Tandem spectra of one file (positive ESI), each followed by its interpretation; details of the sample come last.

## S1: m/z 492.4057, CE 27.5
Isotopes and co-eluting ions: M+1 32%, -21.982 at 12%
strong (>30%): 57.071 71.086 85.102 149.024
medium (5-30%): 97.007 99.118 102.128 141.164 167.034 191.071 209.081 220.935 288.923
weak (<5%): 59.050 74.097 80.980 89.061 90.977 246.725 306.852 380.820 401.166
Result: Best ion formula, uncertain: C30H54NO4+. Likely class: Benzene and substituted derivatives. (p = 0.72). Eluted at 459 s.
Fragment ions: 209.081 C11H13O4+ | 191.071 C11H11O3+ | 167.034 C8H7O4+ | 149.024 C8H5O3+ | 141.164 C10H21+ | 99.118 C7H15+ | 85.102 C6H13+ | 71.086 C5H11+ | 57.071 C4H9+

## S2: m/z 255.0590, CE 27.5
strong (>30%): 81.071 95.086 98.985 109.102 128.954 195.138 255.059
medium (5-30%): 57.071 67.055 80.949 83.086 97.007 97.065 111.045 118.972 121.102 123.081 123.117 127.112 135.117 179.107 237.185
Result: No formula scored well. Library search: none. The spectrum may be mixed. Eluted at 459 s.

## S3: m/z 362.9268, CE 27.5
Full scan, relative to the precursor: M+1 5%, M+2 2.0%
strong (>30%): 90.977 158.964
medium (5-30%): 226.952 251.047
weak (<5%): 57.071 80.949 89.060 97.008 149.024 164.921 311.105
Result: Likely salt cluster ion: C5H5O10Na6+. (p = 0.94). Eluted at 462 s.

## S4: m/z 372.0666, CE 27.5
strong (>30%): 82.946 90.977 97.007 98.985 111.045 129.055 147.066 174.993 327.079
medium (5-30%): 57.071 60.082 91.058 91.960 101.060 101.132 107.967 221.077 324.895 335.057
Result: Low-mass fragments fit 147.066 C6H11O4+, 129.055 C6H9O3+, 111.045 C6H7O2+, 101.060 C5H9O2+. No formula scored well. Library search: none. The spectrum may be mixed. Eluted at 460 s.

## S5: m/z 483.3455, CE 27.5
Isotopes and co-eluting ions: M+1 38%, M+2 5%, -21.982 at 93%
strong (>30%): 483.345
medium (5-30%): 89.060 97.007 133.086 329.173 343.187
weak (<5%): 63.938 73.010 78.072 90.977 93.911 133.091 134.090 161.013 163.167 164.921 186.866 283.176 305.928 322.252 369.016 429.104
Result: Ion formula C29H48NaO4+; adduct and structure open. A better scan would help confirm this. Eluted at 461 s.

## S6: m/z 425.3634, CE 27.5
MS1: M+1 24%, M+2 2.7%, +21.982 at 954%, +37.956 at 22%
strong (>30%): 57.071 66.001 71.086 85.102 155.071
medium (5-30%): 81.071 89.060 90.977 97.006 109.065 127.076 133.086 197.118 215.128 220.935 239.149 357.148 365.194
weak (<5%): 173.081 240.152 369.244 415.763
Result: [M+H]+ of C26H48O4, probably DINCH, CC(C)CCCCCCOC(=O)C1CCCCC1C(=O)OCCCCCCC(C)C. Likely class: Fatty Acyls. (p = 0.79). Eluted at 460 s.
Candidates for C26H48O4 [M+H]+, with the chance of each: DINCH, CC(C)CCCCCCOC(=O)C1CCCCC1C(=O)OCCCCCCC(C)C (0.79) | not listed (0.21)
Fragment ions: 215.128 C11H19O4+ | 197.118 C11H17O3+ | 173.081 C8H13O4+ | 155.071 C8H11O3+ | 127.076 C7H11O2+ | 109.065 C7H9O+ | 85.102 C6H13+ | 81.071 C6H9+ | 71.086 C5H11+ | 57.071 C4H9+

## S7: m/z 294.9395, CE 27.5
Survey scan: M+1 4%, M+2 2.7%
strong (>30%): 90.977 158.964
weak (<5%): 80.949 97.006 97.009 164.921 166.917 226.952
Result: Likely inorganic or metal-containing ion. (p = 0.80). Eluted at 460 s.

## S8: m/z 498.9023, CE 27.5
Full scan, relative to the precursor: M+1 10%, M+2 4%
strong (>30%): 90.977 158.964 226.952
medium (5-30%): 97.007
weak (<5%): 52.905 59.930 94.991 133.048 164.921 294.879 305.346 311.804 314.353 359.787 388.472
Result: Likely salt cluster ion: C7H3O10F6Na6+. (p = 0.96). Eluted at 460 s.

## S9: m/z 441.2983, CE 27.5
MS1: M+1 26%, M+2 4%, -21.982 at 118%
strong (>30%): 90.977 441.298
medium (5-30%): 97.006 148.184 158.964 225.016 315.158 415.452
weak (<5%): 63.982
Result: Ion formula C26H42NaO4+; adduct and structure open. Eluted at 463 s.

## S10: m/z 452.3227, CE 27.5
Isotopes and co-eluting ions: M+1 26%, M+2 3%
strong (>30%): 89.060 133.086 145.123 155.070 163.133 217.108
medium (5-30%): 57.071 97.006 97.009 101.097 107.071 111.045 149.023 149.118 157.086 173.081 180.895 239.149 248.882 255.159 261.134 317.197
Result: [M+NH4]+ of C22H42O8, probably Bis[2-(2-butoxyethoxy)ethyl] hexandioate, CCCCOCCOCCOC(=O)CCCCC(=O)OCCOCCOCCCC. (p = 0.71). Eluted at 462 s.
Candidates for C22H42O8 [M+NH4]+, with the chance of each: Bis[2-(2-butoxyethoxy)ethyl] hexandioate, CCCCOCCOCCOC(=O)CCCCC(=O)OCCOCCOCCCC (0.71) | not listed (0.29)
Fragment ions: 239.149 C10H23O6+ | 217.108 C10H17O5+ | 173.081 C8H13O4+ | 163.133 C8H19O3+ | 157.086 C8H13O3+ | 155.070 C8H11O3+ | 149.118 C7H17O3+ | 149.023 C8H5O3+ | 145.123 C8H17O2+ | 133.086 C6H13O3+ | 111.045 C6H7O2+ | 107.071 C4H11O3+ | 101.097 C6H13O+ | 89.060 C4H9O2+ | 57.071 C4H9+

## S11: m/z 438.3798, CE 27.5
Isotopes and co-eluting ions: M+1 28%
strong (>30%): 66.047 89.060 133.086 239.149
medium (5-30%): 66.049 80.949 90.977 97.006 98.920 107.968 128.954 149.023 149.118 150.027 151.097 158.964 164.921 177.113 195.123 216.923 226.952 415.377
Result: Likely formula C23H48O6 ([M+NH4]+, ion C23H52NO6+). Likely class: Organooxygen compounds. (p = 0.83). Eluted at 461 s.
Candidates for C23H48O6 [M+NH4]+, with the chance of each: 2-[2-[2-[2-(2-tridecoxyethoxy)ethoxy]ethoxy]ethoxy]ethanol, CCCCCCCCCCCCCOCCOCCOCCOCCOCCO (0.20) | CCCCCCCCCCCC(C)OCCOCCOCCOCCOCCO (in silico) (0.08) | not listed (0.72)
Fragment ions: 239.149 C10H23O6+ | 195.123 C8H19O5+ | 151.097 C6H15O4+ | 149.118 C7H17O3+

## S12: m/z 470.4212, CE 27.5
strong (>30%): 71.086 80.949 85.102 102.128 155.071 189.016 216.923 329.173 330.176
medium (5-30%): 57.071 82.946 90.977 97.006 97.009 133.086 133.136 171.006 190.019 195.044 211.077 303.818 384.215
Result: Best ion formula, uncertain: C28H56NO4+. A better scan would help confirm this. The spectrum may be mixed. Eluted at 462 s.

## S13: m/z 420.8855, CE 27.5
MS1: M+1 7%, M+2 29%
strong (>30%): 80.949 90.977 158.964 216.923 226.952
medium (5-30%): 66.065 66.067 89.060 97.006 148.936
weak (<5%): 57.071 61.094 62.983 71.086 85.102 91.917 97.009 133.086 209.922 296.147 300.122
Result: Likely inorganic or metal-containing ion. (p = 0.80). Eluted at 465 s.

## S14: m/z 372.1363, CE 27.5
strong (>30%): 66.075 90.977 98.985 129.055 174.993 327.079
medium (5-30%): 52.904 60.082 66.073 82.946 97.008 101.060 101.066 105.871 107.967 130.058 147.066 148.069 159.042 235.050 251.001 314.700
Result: Precursor loses C2H7N to 327.079. Low-mass fragments fit 147.066 C6H11O4+, 129.055 C6H9O3+, 101.060 C5H9O2+. No formula scored well. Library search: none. The spectrum may be mixed. Eluted at 458 s.

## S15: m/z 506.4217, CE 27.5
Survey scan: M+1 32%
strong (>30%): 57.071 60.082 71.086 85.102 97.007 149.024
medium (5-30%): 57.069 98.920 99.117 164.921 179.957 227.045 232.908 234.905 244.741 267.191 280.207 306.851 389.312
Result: Ion formula C31H56NO4+; adduct and structure open. A better scan would help confirm this. (p = 0.93). Eluted at 460 s.
Fragment ions: 149.024 C8H5O3+ | 99.117 C7H15+ | 85.102 C6H13+ | 71.086 C5H11+ | 57.071 C4H9+

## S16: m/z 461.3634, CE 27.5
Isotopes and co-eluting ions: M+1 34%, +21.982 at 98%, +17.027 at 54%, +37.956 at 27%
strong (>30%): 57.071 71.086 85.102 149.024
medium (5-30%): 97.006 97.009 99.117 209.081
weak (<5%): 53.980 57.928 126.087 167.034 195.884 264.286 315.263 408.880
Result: [M+H]+ of C29H48O4; a weak lead is CC(C)CCCCCCCCOC(=O)c1ccccc1C(=O)OCCCCCCCC(C)C or something close to it. Likely class: Benzene and substituted derivatives. (p = 0.51). Eluted at 462 s.
Candidates for C29H48O4 [M+H]+, with the chance of each: CC(C)CCCCCCCCOC(=O)c1ccccc1C(=O)OCCCCCCCC(C)C (0.16) | 1-O-decyl 2-O-undecyl benzene-1,2-dicarboxylate, CCCCCCCCCCCOC(=O)c1ccccc1C(=O)OCCCCCCCCCC (0.08) | CC(C)CCCCCCCCCCOC(=O)c1ccccc1C(=O)OCCCCCC(C)C (0.05) | 1-O-decyl 2-O-(9-methyldecyl) benzene-1,2-dicarboxylate, CCCCCCCCCCOC(=O)c1ccccc1C(=O)OCCCCCCCCC(C)C (0.04) | 2-O-(8-methylnonyl) 1-O-undecyl benzene-1,2-dicarboxylate, CCCCCCCCCCCOC(=O)c1ccccc1C(=O)OCCCCCCCC(C)C (0.03) | not listed (0.64)
Fragment ions: 209.081 C11H13O4+ | 167.034 C8H7O4+ | 149.024 C8H5O3+ | 99.117 C7H15+ | 85.102 C6H13+ | 71.086 C5H11+ | 57.071 C4H9+

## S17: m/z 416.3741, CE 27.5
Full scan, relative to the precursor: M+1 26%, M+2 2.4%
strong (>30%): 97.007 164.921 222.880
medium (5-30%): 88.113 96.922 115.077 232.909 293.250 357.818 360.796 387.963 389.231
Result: Best ion formula, uncertain: C24H50NO4+. A better scan would help confirm this. Some main peaks are unassigned, so the spectrum may be mixed. Eluted at 463 s.

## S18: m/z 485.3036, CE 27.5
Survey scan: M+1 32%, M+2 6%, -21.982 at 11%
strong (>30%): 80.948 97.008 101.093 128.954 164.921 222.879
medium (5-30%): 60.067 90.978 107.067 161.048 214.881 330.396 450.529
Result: Best ion formula, uncertain: C28H46KO4+. This ion alone may not settle the call. Some main peaks are unassigned, so the spectrum may be mixed. Eluted at 462 s.

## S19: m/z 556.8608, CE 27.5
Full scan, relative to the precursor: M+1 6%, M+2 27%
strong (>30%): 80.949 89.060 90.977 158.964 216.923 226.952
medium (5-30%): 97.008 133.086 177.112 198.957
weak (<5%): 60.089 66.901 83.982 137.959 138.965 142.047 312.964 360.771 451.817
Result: Likely inorganic or metal-containing ion. (p = 0.80). Eluted at 463 s.

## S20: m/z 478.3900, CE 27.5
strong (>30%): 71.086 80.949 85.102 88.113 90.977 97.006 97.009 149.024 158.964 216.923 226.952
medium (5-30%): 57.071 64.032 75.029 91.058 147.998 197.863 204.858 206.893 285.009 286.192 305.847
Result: Best ion formula, uncertain: C29H52NO4+. A better scan would help confirm this. Some main peaks are unassigned, so the spectrum may be mixed. The spectrum may be mixed. Eluted at 464 s.

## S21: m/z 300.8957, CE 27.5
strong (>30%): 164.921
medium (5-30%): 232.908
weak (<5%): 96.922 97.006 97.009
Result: Likely inorganic or metal-containing ion. (p = 0.80) The spectrum may be mixed. Eluted at 458 s.

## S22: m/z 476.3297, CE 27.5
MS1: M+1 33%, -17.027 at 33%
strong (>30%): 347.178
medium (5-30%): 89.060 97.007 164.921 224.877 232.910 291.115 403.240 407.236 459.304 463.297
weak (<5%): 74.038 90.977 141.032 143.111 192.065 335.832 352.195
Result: Tentatively bis(2,4-ditert-butylphenyl) hydrogen phosphite, CC(C)(C)c1ccc(OP(O)Oc2ccc(C(C)(C)C)cc2C(C)(C)C)c(C(C)(C)C)c1 (C28H43O3P, [M+NH4]+). Likely class: Benzene and substituted derivatives. (p = 0.55). Eluted at 461 s.
Candidates for C28H43O3P [M+NH4]+, with the chance of each: bis(2,4-ditert-butylphenyl) hydrogen phosphite, CC(C)(C)c1ccc(OP(O)Oc2ccc(C(C)(C)C)cc2C(C)(C)C)c(C(C)(C)C)c1 (0.55) | not listed (0.45)
Fragment ions: 459.304 C28H44O3P+ (loss of NH3) | 403.240 C24H36O3P+ (loss of C4H11N) | 347.178 C20H28O3P+ | 291.115 C16H20O3P+

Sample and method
Organism: Homo sapiens
Acquired on: Thermo Q Exactive Orbitrap
Preparation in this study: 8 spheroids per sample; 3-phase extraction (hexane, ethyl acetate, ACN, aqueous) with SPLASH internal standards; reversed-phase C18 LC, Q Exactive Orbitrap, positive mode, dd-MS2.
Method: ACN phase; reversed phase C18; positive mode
Material: Adipocyte spheroids
Strain: TERT-hWA
Time: day 12
Extract: ACN phase
Treatment: adipogenic differentiation cocktail
Dataset: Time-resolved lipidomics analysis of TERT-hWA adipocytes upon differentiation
